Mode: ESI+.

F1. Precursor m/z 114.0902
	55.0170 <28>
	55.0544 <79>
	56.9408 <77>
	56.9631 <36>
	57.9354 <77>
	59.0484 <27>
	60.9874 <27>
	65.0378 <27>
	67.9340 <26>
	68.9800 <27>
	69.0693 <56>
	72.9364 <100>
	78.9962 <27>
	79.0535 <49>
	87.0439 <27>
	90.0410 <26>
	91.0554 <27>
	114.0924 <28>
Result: Ion formula C6H12NO+; adduct and structure open. Much of the strong signal is not assigned to this ion. Eluted at 5.5 min.

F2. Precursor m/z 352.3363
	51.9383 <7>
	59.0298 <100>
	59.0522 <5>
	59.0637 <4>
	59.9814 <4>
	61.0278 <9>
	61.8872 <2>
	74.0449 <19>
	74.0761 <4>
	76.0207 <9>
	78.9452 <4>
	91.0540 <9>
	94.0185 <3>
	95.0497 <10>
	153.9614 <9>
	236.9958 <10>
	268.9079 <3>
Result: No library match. No confident formula. By mass alone: 91.0540 C7H7+, 61.0278 C2H5O2+. Eluted at 5.7 min.

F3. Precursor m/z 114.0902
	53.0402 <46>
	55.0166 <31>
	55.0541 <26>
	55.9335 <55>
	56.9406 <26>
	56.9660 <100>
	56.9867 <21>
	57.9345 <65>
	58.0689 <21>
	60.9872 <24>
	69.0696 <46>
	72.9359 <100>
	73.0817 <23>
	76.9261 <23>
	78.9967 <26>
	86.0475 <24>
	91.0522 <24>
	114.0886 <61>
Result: Reads as inorganic or metal-containing ion. Eluted at 5.7 min.

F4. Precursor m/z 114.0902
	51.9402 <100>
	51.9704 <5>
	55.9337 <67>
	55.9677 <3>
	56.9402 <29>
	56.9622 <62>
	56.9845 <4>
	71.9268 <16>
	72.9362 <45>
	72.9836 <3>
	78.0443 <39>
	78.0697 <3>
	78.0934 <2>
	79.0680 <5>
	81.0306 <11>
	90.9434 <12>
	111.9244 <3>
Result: Reads as inorganic or metal-containing ion. Eluted at 5.7 min.

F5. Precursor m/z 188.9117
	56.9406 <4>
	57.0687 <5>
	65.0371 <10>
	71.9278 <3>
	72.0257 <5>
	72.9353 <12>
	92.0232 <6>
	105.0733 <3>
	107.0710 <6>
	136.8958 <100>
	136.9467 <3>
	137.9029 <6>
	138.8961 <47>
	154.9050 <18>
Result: Reads as inorganic or metal-containing ion. Eluted at 5.7 min.

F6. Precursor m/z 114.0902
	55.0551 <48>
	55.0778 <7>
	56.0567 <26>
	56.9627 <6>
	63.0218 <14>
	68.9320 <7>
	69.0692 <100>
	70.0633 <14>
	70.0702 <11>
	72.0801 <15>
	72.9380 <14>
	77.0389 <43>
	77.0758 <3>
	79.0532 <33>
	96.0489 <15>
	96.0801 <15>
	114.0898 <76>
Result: Ion formula C6H12NO+; adduct and structure open. A better scan would help confirm this. Eluted at 5.8 min.

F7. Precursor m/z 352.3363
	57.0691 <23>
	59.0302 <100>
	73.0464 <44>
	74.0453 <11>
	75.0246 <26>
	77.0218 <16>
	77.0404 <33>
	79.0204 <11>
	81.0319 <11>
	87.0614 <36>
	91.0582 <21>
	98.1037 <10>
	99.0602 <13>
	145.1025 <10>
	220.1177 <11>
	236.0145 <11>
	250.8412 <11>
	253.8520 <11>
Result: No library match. No confident formula. By mass alone: 77.0218 C2H5O3+, 57.0691 C4H9+. Eluted at 5.8 min.

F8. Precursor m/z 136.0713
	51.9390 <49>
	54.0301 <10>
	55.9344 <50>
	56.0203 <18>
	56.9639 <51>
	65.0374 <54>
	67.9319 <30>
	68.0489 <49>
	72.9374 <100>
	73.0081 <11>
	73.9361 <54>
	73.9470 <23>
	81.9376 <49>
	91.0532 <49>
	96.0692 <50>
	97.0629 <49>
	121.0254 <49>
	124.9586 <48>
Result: Tentative composition C6H11NNaO+. Another ion of the same compound would help confirm this. Much of the strong signal is not assigned to this ion. Eluted at 5.8 min.

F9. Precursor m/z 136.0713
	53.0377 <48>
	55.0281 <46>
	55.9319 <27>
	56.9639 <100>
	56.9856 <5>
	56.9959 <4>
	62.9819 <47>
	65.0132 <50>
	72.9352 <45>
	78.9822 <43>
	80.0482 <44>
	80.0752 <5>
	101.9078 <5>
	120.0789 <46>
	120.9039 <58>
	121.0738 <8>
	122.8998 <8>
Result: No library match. No confident formula. By mass alone: 80.0482 C5H6N+, 53.0377 C4H5+. Eluted at 5.8 min.

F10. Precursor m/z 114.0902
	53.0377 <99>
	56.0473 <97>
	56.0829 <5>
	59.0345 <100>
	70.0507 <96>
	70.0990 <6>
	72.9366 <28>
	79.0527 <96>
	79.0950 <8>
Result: Ion formula C6H12NO+; adduct and structure open. A better scan would help confirm this. Much of the strong signal is not assigned to this ion. Eluted at 5.8 min.

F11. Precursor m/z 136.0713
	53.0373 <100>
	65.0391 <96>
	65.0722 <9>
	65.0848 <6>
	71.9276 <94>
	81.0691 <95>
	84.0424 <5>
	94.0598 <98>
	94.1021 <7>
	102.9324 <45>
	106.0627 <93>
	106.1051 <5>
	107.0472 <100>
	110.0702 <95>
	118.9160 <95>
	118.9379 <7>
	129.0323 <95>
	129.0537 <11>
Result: Tentative composition C6H11NNaO+. Another ion of the same compound would help confirm this. Eluted at 5.8 min.

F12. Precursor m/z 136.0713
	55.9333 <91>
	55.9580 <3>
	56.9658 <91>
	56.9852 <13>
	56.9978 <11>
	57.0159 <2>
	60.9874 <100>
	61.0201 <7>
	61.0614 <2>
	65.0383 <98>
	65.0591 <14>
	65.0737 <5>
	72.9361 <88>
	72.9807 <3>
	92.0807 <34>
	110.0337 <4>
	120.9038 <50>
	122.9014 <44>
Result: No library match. No confident formula. Mass differences fit CO2 to 92.0807. Eluted at 5.8 min.

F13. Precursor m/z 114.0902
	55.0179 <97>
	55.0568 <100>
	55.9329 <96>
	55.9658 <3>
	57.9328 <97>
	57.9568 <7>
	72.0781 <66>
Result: Ion formula C6H12NO+; adduct and structure open. A better scan would help confirm this. Much of the strong signal is not assigned to this ion. Eluted at 5.9 min.

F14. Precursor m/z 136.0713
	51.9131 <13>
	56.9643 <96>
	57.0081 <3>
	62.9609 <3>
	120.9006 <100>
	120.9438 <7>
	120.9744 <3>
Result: Tentative composition C6H11NNaO+. Another ion of the same compound would help confirm this. Much of the strong signal is not assigned to this ion. Eluted at 5.9 min.

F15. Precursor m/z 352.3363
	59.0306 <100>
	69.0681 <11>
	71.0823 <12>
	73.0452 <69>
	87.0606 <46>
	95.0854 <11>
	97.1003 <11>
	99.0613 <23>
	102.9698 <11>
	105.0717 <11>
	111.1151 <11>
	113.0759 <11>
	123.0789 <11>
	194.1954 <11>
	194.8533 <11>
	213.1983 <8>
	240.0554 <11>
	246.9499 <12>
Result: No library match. No confident formula. By mass alone: 111.1151 C8H15+, 97.1003 C7H13+, 95.0854 C7H11+. Eluted at 5.9 min.

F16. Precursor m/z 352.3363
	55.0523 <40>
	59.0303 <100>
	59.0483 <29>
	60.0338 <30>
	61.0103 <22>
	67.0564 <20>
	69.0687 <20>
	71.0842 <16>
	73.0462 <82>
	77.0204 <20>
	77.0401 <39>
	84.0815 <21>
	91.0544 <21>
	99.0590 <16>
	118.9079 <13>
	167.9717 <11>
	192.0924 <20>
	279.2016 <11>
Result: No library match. No confident formula. By mass alone: 91.0544 C7H7+, 71.0842 C5H11+, 69.0687 C5H9+, 59.0483 C3H7O+. Possible markers: 91.0544 (benzyl or tropylium). Eluted at 5.9 min.

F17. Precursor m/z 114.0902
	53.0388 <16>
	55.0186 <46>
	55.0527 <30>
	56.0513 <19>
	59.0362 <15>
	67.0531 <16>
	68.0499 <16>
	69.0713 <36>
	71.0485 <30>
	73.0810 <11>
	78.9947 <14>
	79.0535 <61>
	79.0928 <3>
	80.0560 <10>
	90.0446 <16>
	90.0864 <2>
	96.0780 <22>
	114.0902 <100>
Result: Ion C6H12NO+, likely [M+H]+ of C6H11NO; structure open. Eluted at 6.0 min.
Assigned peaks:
m/z 53.0388 C4H5+ (C2H7NO lost)
m/z 55.0527 C4H7+ (C2H5NO lost)
m/z 67.0531 C5H7+ (CH5NO lost)
m/z 68.0499 C4H6N+ (C2H6O lost)
m/z 71.0485 C4H7O+ (C2H5N lost)
m/z 79.0535 C6H7+ (H2O + NH3 lost)
m/z 114.0902 precursor
Chance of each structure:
Caprolactam, OC1=NCCCCC1 as [M+H]+ (0.28)
Leucine, CC(C)CC(N)C(=O)O as [M+H-H2O]+ (0.05)
7-methyl-6-oxa-1-azaspiro[3.3]heptane, CC1OCC12CCN2 as [M+H]+ (0.04)
other (0.63)

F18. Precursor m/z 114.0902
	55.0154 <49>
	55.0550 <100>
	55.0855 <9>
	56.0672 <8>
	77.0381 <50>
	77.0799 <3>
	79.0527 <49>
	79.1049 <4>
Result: Ion formula C6H12NO+; adduct and structure open. Eluted at 6.0 min.

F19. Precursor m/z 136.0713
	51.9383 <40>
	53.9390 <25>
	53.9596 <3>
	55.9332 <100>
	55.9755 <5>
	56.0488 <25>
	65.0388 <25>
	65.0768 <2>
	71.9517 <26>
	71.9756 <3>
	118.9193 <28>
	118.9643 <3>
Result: Tentative composition C6H11NNaO+. Another ion of the same compound would help confirm this. Much of the strong signal is not assigned to this ion. Eluted at 6.0 min.

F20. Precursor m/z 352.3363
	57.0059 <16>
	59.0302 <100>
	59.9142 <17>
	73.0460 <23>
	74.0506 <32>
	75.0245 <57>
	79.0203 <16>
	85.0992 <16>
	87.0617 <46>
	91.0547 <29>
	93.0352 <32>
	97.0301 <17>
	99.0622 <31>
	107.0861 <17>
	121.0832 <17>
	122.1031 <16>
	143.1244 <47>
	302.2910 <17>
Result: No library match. No confident formula. Eluted at 6.0 min.

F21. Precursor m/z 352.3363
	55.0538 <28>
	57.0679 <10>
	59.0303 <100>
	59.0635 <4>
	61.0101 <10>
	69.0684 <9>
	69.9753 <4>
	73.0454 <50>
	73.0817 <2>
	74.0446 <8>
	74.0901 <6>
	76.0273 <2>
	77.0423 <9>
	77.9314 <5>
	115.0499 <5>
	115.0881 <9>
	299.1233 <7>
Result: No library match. No confident formula. By mass alone: 69.0684 C5H9+, 55.0538 C4H7+. Eluted at 6.0 min.

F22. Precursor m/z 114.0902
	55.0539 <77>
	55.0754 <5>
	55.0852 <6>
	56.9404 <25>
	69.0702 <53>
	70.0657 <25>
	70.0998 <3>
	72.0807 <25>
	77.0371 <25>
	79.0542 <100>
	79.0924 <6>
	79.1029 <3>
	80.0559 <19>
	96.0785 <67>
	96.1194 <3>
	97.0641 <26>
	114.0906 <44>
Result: Ion C6H12NO+, likely [M+H]+ of C6H11NO; structure open. A better scan would help confirm this. Eluted at 6.0 min.
Assigned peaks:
m/z 55.0539 C4H7+ (C2H5NO lost)
m/z 69.0702 C5H9+ (CH3NO lost)
m/z 72.0807 C4H10N+ (C2H2O lost)
m/z 79.0542 C6H7+ (H2O + NH3 lost)
m/z 97.0641 C6H9O+ (NH3 lost)
m/z 114.0906 precursor
Chance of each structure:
Caprolactam, OC1=NCCCCC1 as [M+H]+ (0.25)
Leucine, CC(C)CC(N)C(=O)O as [M+H-H2O]+ (0.07)
Cyclohexanone oxime, ON=C1CCCCC1 as [M+H]+ (0.04)
other (0.64)

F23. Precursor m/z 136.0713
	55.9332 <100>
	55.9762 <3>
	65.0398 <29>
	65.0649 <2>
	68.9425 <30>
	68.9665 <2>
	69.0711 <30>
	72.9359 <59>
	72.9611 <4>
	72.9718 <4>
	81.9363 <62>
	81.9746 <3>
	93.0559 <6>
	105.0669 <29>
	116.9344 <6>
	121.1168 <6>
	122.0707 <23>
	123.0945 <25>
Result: Tentative composition C6H11NNaO+. Another ion of the same compound would help confirm this. Much of the strong signal is not assigned to this ion. Eluted at 6.0 min.

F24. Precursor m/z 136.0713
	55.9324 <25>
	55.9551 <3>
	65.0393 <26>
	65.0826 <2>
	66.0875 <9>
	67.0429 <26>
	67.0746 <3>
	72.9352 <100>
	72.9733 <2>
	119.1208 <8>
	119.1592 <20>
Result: Tentative composition C6H11NNaO+. Another ion of the same compound would help confirm this. Much of the strong signal is not assigned to this ion. Eluted at 6.0 min.

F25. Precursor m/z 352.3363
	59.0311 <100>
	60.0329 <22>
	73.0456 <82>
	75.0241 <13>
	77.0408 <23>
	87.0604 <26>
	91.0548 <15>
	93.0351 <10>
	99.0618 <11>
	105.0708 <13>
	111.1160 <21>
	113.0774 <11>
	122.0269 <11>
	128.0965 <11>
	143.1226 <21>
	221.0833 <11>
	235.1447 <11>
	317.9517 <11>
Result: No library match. No confident formula. By mass alone: 111.1160 C8H15+. Eluted at 6.1 min.

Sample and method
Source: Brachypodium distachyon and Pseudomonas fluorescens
MS platform: 6520 Quadrupole Time-of-Flight LC/MS
Strain: Bd21 and SBW25
Material: plant growth solution
Title: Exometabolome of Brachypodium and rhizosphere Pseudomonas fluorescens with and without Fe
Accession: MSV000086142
